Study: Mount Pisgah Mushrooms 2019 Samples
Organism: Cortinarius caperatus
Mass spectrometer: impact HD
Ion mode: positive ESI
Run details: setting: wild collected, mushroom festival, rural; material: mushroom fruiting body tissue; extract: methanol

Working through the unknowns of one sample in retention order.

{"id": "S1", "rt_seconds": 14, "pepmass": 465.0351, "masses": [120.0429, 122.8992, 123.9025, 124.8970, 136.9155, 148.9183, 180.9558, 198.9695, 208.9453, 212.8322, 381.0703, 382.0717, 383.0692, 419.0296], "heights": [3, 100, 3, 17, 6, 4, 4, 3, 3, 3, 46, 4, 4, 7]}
Likely inorganic or metal-containing ion. (p = 0.80)

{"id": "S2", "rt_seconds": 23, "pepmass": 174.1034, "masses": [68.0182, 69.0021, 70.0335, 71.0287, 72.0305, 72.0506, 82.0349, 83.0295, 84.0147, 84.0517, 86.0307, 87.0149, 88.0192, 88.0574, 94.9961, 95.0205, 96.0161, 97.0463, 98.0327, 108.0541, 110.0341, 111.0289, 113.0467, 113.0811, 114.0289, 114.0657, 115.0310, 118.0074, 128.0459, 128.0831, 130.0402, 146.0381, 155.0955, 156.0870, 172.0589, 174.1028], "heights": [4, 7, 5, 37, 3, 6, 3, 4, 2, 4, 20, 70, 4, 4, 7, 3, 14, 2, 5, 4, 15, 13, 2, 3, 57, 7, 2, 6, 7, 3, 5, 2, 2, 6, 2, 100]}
No confident formula. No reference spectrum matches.

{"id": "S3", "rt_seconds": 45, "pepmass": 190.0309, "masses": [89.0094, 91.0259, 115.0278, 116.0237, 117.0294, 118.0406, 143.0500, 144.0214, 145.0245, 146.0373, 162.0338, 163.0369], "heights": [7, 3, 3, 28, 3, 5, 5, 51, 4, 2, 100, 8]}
Reads as calcium adduct ion (CaC6H13NOCl+). (p = 0.62)

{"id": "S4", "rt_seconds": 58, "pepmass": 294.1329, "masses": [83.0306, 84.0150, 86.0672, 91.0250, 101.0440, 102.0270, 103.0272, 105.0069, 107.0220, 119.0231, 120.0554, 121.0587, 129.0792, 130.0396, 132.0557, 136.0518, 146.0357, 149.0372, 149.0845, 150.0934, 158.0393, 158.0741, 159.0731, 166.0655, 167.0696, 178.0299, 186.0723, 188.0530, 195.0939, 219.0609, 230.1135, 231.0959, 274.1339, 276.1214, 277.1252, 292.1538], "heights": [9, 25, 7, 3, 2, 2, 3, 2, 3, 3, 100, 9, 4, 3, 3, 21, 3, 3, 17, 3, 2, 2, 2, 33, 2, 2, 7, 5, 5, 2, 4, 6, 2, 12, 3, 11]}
Neutral losses: H2O to 276.1214. Low-mass fragments fit 120.0554 C6H6N3+. No confident formula. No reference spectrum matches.

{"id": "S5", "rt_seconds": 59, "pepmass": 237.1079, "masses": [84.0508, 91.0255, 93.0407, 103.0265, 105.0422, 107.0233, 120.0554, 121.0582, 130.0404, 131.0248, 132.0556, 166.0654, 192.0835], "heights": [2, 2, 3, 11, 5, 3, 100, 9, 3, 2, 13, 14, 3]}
Low-mass fragments fit 132.0556 C7H6N3+, 120.0554 C6H6N3+. No confident formula. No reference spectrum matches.

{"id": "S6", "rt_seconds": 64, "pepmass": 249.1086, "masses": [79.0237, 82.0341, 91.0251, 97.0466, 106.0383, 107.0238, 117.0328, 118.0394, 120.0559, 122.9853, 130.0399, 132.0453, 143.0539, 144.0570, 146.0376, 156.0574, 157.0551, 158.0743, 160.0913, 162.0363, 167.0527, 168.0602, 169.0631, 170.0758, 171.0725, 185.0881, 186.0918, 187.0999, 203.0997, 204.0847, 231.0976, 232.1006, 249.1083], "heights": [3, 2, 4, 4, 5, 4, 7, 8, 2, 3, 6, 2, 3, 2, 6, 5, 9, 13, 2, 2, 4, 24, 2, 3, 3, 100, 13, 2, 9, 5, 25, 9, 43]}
Neutral losses: H2O to 231.0976. Low-mass fragments fit 130.0399 C7H4N3+, 118.0394 C6H4N3+. No confident formula. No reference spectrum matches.

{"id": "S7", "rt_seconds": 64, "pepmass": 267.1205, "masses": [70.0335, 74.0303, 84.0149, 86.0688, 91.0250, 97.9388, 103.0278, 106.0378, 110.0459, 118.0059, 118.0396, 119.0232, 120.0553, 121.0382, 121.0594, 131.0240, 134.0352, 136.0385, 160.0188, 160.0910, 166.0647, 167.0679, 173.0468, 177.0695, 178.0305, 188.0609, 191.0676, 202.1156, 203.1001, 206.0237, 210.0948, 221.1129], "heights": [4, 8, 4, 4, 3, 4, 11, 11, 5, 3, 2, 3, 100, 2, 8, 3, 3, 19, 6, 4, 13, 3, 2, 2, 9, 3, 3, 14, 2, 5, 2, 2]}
Low-mass fragments fit 120.0553 C6H6N3+. Formula candidates: C10H15N6O3+ (44% of fragment height). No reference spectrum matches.

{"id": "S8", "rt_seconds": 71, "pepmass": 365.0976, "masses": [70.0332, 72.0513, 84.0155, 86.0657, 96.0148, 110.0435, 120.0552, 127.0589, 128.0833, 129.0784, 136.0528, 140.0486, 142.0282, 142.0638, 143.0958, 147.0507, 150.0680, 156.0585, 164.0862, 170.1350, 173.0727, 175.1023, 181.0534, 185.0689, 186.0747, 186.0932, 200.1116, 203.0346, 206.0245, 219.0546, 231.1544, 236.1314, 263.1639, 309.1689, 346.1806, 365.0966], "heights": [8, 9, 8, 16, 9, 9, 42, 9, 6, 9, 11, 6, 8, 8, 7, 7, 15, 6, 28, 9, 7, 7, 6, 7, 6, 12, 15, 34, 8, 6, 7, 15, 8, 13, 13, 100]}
Low-mass fragments fit 120.0552 C6H6N3+. No confident formula. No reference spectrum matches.

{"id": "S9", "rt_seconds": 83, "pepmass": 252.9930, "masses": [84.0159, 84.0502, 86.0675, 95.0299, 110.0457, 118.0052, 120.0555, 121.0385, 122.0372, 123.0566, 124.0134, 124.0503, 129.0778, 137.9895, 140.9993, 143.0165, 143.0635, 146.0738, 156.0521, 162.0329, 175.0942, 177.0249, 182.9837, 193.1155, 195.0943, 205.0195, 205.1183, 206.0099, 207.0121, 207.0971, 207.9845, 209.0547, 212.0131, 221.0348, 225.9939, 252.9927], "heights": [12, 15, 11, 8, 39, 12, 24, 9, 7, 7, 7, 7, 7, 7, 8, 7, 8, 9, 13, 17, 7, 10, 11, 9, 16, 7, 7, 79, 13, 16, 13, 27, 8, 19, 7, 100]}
No confident formula. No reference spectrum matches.

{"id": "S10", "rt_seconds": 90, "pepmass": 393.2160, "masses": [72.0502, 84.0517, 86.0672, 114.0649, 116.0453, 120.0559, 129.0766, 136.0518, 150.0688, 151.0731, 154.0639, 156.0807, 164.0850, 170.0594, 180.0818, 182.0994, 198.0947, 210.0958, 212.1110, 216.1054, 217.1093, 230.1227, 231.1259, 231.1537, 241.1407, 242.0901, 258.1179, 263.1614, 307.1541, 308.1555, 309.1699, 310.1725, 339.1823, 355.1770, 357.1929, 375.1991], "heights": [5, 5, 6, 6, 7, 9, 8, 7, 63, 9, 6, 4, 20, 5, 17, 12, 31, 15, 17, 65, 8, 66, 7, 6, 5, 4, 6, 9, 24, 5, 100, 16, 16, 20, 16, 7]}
Neutral losses: 2 H2O to 357.1929, 3 H2O to 339.1823. No confident formula. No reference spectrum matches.

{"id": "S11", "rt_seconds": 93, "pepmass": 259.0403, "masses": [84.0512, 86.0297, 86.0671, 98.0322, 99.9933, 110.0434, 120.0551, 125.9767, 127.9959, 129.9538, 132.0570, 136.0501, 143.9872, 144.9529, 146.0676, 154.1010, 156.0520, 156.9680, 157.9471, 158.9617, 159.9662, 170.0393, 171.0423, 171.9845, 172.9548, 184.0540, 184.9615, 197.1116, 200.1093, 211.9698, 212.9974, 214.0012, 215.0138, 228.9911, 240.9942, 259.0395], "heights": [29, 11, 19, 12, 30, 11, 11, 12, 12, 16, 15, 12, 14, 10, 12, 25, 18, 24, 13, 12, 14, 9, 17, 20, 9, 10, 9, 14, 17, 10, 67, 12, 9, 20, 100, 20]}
Ion formula probably C11H13Cl2N2O+. This scan alone may not settle the call. Some main peaks are unassigned, so the spectrum may be mixed.

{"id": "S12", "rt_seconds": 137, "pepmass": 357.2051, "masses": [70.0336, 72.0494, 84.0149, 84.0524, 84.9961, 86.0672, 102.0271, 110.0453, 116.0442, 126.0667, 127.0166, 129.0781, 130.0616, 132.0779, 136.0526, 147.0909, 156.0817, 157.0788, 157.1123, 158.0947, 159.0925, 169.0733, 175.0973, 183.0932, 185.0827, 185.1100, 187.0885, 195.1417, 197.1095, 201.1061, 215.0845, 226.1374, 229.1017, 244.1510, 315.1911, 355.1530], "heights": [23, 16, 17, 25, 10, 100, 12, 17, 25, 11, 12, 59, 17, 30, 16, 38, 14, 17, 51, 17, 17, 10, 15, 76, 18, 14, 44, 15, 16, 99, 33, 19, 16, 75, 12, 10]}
Low-mass fragments fit 156.0817 C11H10N+, 147.0909 C9H11N2+. No confident formula. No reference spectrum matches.

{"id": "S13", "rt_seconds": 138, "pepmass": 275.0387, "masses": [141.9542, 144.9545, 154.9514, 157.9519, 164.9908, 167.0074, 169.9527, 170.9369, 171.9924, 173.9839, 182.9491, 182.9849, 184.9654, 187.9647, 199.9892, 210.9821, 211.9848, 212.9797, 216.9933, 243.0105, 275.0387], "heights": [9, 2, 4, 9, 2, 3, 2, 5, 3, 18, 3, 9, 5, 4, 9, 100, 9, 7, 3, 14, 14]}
Likely inorganic or metal-containing ion. (p = 0.80)

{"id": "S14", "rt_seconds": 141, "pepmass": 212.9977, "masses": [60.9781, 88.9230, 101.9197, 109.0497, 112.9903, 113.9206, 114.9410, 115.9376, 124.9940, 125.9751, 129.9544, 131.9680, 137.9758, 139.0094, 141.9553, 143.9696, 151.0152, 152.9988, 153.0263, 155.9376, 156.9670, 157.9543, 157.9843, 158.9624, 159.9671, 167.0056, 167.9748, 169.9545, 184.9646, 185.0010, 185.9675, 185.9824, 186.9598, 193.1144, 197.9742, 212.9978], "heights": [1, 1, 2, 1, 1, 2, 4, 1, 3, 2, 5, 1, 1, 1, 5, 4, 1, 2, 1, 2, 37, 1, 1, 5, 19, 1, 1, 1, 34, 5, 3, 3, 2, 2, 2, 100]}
Likely inorganic or metal-containing ion. (p = 0.65)

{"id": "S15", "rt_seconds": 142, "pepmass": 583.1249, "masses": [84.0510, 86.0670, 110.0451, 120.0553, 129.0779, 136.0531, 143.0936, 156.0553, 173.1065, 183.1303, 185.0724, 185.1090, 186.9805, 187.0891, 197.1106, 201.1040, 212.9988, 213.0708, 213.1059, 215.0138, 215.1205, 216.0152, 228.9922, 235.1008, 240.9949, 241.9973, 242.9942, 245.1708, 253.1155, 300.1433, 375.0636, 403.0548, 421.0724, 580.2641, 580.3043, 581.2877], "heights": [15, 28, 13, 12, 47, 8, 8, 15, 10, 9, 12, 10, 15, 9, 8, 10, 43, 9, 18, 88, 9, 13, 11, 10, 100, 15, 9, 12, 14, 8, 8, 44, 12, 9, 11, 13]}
Neutral losses: C6H10O5 to 421.0724. Low-mass fragments fit 173.1065 C11H13N2+, 156.0553 C9H6N3+, 120.0553 C6H6N3+. No confident formula. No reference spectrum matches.

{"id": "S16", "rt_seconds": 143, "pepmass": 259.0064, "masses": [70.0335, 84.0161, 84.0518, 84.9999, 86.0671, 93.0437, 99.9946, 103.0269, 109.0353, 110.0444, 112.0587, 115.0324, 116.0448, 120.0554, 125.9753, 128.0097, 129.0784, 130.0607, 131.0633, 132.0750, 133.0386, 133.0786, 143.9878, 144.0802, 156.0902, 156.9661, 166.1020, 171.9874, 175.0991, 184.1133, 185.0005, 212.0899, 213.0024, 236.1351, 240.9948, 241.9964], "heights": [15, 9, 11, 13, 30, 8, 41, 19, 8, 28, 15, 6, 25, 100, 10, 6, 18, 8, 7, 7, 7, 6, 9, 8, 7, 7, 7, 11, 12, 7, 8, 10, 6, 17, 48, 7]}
Neutral losses: H2O to 240.9948. No confident formula. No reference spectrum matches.
